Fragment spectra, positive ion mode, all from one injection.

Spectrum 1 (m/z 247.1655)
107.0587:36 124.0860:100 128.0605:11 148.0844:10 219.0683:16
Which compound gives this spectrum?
Tentative composition C12H19N6+. Elutes at 20.2 min.
Assigned peaks: m/z 124.0860 C6H10N3+; m/z 107.0587 C6H7N2+

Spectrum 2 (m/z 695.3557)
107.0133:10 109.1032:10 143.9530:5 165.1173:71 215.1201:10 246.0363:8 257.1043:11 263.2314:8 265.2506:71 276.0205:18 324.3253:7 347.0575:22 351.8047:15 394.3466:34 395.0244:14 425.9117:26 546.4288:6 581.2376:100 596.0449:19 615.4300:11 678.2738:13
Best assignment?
Tentative composition C35H57N2O8P2+. Another ion of the same compound would help confirm this. Elutes at 20.3 min.
Assigned peaks: m/z 581.2376 C29H43O8P2+; m/z 324.3253 C21H42NO+; m/z 265.2506 C18H33O+; m/z 263.2314 C13H31N2O3+

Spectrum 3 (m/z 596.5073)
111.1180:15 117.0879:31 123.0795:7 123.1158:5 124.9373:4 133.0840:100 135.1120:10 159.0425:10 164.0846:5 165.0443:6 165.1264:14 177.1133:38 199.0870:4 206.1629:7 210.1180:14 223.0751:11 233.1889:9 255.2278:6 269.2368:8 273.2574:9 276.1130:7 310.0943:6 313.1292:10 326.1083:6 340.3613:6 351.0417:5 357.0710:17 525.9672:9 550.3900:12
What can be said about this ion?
Tentative composition C32H70NO8+. Some main peaks are unassigned, so the spectrum may be mixed. Elutes at 20.1 min.

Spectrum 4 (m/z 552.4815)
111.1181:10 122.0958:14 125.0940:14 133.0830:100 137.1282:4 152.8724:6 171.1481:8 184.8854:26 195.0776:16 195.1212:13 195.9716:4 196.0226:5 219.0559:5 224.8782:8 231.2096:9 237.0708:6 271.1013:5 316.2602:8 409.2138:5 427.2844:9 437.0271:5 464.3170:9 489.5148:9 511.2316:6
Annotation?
Likely formula C30H62O7 ([M+NH4]+, ion C30H66NO7+). Some main peaks are unassigned, so the spectrum may be mixed. Elutes at 19.9 min.

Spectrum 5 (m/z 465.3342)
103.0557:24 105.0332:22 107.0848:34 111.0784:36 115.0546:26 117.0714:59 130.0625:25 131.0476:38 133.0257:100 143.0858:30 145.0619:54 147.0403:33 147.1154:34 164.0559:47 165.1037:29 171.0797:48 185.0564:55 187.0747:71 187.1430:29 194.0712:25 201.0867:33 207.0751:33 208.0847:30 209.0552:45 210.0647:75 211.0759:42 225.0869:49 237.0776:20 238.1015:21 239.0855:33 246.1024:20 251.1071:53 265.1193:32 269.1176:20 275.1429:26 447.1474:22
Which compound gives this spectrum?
Low-mass fragments fit 143.0858 C11H11+, 115.0546 C9H7+, 107.0848 C8H11+. No confident formula. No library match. Elutes at 21.4 min.

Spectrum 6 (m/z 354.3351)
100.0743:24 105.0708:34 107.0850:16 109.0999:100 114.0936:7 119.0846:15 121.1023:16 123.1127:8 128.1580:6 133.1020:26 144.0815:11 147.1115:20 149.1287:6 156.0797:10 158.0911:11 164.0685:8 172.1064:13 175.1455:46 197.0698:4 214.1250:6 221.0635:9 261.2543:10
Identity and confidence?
Tentative composition C22H44NO2+. This scan alone may not settle the call. Elutes at 21.2 min.

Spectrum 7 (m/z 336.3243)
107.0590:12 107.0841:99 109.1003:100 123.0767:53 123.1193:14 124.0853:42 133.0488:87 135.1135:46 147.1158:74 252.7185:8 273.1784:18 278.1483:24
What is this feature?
Low-mass fragments fit 109.1003 C8H13+. No confident formula. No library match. Elutes at 21.2 min.

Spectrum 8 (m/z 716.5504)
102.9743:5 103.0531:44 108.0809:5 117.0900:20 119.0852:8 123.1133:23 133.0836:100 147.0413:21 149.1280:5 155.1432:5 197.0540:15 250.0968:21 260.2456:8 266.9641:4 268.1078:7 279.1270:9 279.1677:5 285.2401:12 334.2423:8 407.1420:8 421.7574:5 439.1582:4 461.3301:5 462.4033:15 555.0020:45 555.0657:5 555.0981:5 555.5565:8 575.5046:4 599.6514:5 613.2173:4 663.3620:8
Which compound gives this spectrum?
Tentative composition C36H78NO12+. Some main peaks are unassigned, so the spectrum may be mixed. Elutes at 21.5 min.

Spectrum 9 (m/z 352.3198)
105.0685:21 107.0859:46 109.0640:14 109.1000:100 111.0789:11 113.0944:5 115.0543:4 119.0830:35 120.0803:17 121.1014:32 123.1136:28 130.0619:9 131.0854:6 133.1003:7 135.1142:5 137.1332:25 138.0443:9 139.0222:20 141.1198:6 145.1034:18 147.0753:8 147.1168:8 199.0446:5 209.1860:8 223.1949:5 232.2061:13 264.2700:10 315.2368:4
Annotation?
Tentative composition C22H42NO2+. Elutes at 19.9 min.
Assigned peaks: m/z 147.1168 C11H15+; m/z 133.1003 C10H13+; m/z 131.0854 C10H11+; m/z 121.1014 C9H13+; m/z 120.0803 C8H10N+; m/z 115.0543 C9H7+; m/z 113.0944 C7H13O+; m/z 111.0789 C7H11O+; m/z 109.1000 C8H13+; m/z 109.0640 C7H9O+; m/z 107.0859 C8H11+; m/z 105.0685 C8H9+

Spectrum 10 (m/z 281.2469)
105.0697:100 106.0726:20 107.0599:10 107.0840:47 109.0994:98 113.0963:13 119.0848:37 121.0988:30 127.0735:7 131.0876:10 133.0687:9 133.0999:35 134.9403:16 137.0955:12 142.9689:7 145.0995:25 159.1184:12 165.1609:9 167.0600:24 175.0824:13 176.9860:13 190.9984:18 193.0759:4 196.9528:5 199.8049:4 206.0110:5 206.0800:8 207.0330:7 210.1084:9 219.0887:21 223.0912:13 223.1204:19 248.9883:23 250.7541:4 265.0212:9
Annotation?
The ion is C18H33O2+. Some main peaks are unassigned, so the spectrum may be mixed. Elutes at 19.6 min.

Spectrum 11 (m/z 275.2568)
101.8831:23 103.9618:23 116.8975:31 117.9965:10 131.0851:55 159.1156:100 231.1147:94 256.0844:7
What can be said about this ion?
No confident formula. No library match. Elutes at 19.7 min.

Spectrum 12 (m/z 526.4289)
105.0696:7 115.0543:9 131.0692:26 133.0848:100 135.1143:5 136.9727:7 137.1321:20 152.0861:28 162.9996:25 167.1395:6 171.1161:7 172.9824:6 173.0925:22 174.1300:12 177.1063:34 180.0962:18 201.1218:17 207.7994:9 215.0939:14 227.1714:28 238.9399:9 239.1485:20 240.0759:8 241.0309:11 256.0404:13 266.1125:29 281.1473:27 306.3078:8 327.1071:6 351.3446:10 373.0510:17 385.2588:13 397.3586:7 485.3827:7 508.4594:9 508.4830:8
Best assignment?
Low-mass fragments fit 171.1161 C13H15+, 137.1321 C10H17+, 115.0543 C9H7+, 105.0696 C8H9+. No confident formula. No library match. Elutes at 20.2 min.

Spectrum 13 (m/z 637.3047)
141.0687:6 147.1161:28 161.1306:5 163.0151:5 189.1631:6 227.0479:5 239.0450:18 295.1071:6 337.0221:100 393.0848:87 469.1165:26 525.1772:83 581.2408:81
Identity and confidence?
Tentative composition C33H51O8P2+. Elutes at 20.4 min.
Structure candidates for C33H50O8P2 [M+H]+, most likely first: 0.47 CC(C)(C)c1ccc(OP2(=O)OCC3(CO2)COP(=O)(Oc2ccc(C(C)(C)C)cc2C(C)(C)C)OC3)c(C(C)(C)C)c1; 0.53 something else
Assigned peaks: m/z 581.2408 C29H43O8P2+ (C4H8 lost); m/z 525.1772 C25H35O8P2+; m/z 469.1165 C21H27O8P2+; m/z 393.0848 C15H23O8P2+; m/z 239.0450 C11H12O4P+; m/z 189.1631 C14H21+; m/z 163.0151 C5H8O4P+; m/z 161.1306 C12H17+; m/z 147.1161 C11H15+; m/z 141.0687 C11H9+

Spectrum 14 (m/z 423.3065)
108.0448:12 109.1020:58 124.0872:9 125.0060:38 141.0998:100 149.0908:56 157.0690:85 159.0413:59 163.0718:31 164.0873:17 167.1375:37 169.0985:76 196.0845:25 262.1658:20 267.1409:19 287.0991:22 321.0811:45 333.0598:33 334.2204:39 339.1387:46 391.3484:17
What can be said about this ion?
Low-mass fragments fit 149.0908 C5H13N2O3+, 108.0448 C6H6NO+. No confident formula. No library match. Elutes at 19.9 min.

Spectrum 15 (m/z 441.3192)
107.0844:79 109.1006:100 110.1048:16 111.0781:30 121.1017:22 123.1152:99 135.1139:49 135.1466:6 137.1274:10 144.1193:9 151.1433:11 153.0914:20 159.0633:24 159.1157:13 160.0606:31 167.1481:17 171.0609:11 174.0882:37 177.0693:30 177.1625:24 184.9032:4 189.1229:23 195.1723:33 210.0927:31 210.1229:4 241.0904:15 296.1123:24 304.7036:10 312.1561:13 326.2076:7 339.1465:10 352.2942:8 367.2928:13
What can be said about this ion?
Low-mass fragments fit 159.1157 C12H15+, 121.1017 C9H13+, 109.1006 C8H13+, 107.0844 C8H11+. No confident formula. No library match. Elutes at 21.1 min.

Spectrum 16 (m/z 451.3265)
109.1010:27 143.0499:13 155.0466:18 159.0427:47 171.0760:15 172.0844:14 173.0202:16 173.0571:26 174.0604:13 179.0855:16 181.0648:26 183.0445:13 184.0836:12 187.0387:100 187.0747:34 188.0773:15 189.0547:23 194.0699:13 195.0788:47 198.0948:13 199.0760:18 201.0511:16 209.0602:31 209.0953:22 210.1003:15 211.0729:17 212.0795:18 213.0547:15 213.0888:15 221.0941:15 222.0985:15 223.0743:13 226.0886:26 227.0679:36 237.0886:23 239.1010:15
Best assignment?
Low-mass fragments fit 109.1010 C8H13+. No confident formula. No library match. Elutes at 21.3 min.

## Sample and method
Organism listed for the study: Environmental
Instrument: Agilent 6545 LC/Q-TOF
Study design: Ex vivo communities derived from human microbiome samples were incubated with a range of drugs to study microbial drug metabolism. Runs cover drug incubations in several donor communities and in GAM medium with each drug.
Medium: GAM medium
Treatment: CortisoneAcetate
Study: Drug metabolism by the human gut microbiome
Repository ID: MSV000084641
